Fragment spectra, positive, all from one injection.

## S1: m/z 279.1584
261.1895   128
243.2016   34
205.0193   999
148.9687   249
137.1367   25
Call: Ion formula C16H23O4+; adduct and structure open. This scan alone may not settle the call. Some main peaks are unassigned, so the spectrum may be mixed. Retention 7.8 min.

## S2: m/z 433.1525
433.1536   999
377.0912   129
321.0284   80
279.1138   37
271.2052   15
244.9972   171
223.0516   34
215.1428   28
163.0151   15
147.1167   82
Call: Mass differences fit C4H8 to 377.0912. Fragments with one fitting formula: 147.1167 C11H15+. Tentative formulas, best first: C19H31O7P2+ (96% of fragment height); C24H27NaO4P+ (100% of fragment height). Retention 7.7 min.

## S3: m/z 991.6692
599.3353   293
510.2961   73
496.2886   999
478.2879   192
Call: Tentative composition C48H101N2O14P2+. Retention 7.5 min.

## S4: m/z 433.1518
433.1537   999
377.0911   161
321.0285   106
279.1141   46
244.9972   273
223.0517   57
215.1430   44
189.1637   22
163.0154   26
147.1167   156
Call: Mass differences fit C4H8 to 377.0911. Fragments with one fitting formula: 147.1167 C11H15+. Tentative formulas, best first: C19H31O7P2+ (96% of fragment height). Retention 7.6 min.

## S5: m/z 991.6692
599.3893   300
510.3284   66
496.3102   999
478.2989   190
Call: Ion formula C48H101N2O14P2+; adduct and structure open. This scan alone may not settle the call. Retention 7.7 min.
Fragment ions: m/z 599.3893 C29H60O10P+

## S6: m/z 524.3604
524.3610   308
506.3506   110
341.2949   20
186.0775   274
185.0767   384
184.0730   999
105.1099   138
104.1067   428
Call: Ion formula C26H53NO7P+; adduct and structure open. Class: Glycerophospholipids. The selected precursor is its M+2 isotope peak. Retention 7.7 min.

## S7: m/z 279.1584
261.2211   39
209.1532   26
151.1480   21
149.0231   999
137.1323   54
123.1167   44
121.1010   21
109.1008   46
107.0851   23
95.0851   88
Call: Tentatively Dibutyl phthalate, CCCCOC(=O)c1ccccc1C(=O)OCCCC or a related isomer (C16H22O4, [M+H]+). Class: Benzene and substituted derivatives. Retention 7.7 min.
Fragment ions: m/z 149.0231 C8H5O3+; m/z 137.1323 C10H17+; m/z 123.1167 C9H15+; m/z 109.1008 C8H13+; m/z 95.0851 C7H11+
Chance of each structure for C16H22O4 [M+H]+: Dibutyl phthalate, CCCCOC(=O)c1ccccc1C(=O)OCCCC 0.51; Diisobutyl phthalate, CC(C)COC(=O)c1ccccc1C(=O)OCC(C)C 0.07; MEHP, CCCCC(CC)COC(=O)c1ccccc1C(=O)O 0.05; none of these 0.37

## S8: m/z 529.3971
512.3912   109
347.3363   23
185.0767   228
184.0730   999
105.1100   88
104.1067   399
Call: Fragments with one fitting formula: 104.1067 C5H14NO+. Often a marker: 104.1067 (choline); isomers are possible. Tentative formulas, best first: C25H58N2O7P+ (73% of fragment height). Retention 7.8 min.

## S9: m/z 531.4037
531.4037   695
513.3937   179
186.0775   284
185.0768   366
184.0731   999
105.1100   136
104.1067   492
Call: Mass differences fit H2O to 513.3937. Fragments with one fitting formula: 104.1067 C5H14NO+. Often a marker: 104.1067 (choline); isomers are possible. Retention 7.7 min.

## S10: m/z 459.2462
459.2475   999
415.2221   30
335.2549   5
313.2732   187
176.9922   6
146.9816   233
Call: Tentatively C=COP(=O)(O)OCC(O)COC(=O)CCCCCCCCCCCCCCC or a related isomer (C21H41O7P, [M+Na]+). Class: Glycerophospholipids. Retention 7.6 min.
Fragment ions: m/z 459.2475 precursor; m/z 415.2221 C19H37NaO6P+ (loss of C2H4O); m/z 313.2732 C19H37O3+; m/z 146.9816 C2H5NaO4P+
Chance of each structure for C21H41O7P [M+Na]+: C=COP(=O)(O)OCC(O)COC(=O)CCCCCCCCCCCCCCC 0.25; CCCCCCCCCCCCCCCC(=O)OCC(O)COP1(=O)OCCO1 (in silico) 0.10; none of these 0.65

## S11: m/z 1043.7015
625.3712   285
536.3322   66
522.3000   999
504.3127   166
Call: Tentative composition C52H105N2O14P2+. This scan alone may not settle the call. Some main peaks are unassigned, so the spectrum may be mixed. Retention 7.8 min.

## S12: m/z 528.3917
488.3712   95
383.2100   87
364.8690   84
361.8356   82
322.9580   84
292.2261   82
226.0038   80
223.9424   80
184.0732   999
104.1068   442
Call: Fragments with one fitting formula: 104.1068 C5H14NO+. Often a marker: 104.1068 (choline); isomers are possible. Retention 7.7 min.

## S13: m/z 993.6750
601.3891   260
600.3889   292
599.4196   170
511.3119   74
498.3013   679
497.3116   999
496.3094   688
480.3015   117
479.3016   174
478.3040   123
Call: Tentative composition C48H101N2O14P2+. The selected precursor is its M+2 isotope peak. Retention 7.5 min.

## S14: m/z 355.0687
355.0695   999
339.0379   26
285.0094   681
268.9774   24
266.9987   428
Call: Reads as siloxane background ion. Retention 7.4 min.

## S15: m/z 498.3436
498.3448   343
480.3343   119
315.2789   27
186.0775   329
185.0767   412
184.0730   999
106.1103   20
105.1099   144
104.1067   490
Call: Mass differences fit H2O to 480.3343. Fragments with one fitting formula: 104.1067 C5H14NO+. Often a marker: 104.1067 (choline); isomers are possible. Retention 7.6 min.

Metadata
Organism or sample type: Homo sapiens
Acquired on: LTQ Velos ETD
Sample: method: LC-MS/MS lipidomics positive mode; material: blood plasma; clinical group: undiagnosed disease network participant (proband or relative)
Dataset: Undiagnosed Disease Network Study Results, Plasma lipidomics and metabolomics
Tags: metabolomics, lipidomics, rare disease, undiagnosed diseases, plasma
